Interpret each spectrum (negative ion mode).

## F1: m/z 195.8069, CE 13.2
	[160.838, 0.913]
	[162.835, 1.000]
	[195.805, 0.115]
Reads as inorganic or metal-containing ion. Elutes at 767 s.

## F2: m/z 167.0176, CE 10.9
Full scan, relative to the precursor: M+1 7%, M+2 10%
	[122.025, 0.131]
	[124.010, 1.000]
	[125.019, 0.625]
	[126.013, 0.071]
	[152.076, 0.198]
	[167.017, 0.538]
Probably not a sample metabolite as such: magnesium adduct ion, MgC4H5N3O3-. Elutes at 768 s.

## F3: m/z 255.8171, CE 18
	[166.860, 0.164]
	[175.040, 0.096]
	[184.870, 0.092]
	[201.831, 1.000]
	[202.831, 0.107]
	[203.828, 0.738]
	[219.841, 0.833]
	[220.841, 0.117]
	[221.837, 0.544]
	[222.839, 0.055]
Reads as inorganic or metal-containing ion. Elutes at 769 s.

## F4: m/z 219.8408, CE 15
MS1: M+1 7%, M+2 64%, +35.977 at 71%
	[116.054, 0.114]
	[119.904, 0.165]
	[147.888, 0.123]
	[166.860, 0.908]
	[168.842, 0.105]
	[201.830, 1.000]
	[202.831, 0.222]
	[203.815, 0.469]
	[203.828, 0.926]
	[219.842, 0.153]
Reads as inorganic or metal-containing ion. Elutes at 780 s.

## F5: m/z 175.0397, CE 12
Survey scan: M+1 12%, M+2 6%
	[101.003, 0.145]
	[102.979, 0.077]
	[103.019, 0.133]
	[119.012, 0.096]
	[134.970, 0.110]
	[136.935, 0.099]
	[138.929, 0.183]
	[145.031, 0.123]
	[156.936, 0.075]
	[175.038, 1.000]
Ion formula probably C10H7O3-. A better scan would help confirm this. Elutes at 780 s.

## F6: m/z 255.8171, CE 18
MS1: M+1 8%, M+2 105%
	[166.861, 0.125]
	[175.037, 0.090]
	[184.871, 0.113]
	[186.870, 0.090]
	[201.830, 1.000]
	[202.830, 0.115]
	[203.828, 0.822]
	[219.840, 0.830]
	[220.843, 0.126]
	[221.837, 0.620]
Reads as inorganic or metal-containing ion. Elutes at 781 s.

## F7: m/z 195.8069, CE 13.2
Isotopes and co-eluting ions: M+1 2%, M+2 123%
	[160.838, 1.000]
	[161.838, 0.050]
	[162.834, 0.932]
Reads as inorganic or metal-containing ion. Elutes at 791 s.

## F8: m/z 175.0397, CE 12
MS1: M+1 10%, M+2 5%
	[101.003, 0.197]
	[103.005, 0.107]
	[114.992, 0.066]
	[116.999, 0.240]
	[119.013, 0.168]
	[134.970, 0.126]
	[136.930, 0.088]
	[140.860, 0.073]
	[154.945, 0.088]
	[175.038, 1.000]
Composition C10H7O3-; not identified further. A better scan would help confirm this. Elutes at 791 s.

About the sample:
Organism: Homo sapiens
Instrument: Agilent 6550 QTOF
Sample: material: follicular fluid; clinical group: unexplained infertility; method: HILIC negative mode; fertility status: UI; sample source: Follicular fluid
Study: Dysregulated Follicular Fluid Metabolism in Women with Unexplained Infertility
